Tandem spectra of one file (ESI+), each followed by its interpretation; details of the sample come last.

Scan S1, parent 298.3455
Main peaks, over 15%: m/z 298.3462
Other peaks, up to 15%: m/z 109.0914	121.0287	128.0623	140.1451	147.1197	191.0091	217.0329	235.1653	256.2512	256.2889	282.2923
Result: Tentative composition C20H44N+. Retention 7.6 min.

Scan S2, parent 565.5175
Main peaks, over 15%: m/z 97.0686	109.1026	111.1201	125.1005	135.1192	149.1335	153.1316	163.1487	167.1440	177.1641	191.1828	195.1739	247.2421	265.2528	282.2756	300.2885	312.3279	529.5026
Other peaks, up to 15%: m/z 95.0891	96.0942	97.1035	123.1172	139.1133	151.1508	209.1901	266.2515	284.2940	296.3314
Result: Ion formula C36H69O4+; adduct and structure open. A better scan would help confirm this. Estimated probability 0.96. Retention 7.8 min.
Annotated peaks: 529.5026 C36H65O2+ (2 H2O lost); 265.2528 C18H33O+; 247.2421 C18H31+; 209.1901 C14H25O+; 177.1641 C13H21+; 167.1440 C11H19O+; 163.1487 C12H19+; 149.1335 C11H17+; 139.1133 C9H15O+; 123.1172 C9H15+; 109.1026 C8H13+

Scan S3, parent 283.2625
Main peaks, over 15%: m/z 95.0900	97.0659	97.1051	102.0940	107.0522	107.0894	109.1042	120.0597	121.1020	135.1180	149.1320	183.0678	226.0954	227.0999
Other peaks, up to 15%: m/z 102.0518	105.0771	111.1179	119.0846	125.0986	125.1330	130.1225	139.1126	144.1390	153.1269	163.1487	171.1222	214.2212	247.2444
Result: Tentative composition C18H35O2+. A better scan would help confirm this. Much of the strong signal is not assigned to this ion. Retention 7.8 min.

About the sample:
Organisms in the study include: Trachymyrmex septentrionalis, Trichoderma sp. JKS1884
Instrument: maXis
Sample metadata: extract: dichloromethane:methanol 2:1; treatment: Trichoderma sp. JKS1884; time: day 2; material: ants
Title: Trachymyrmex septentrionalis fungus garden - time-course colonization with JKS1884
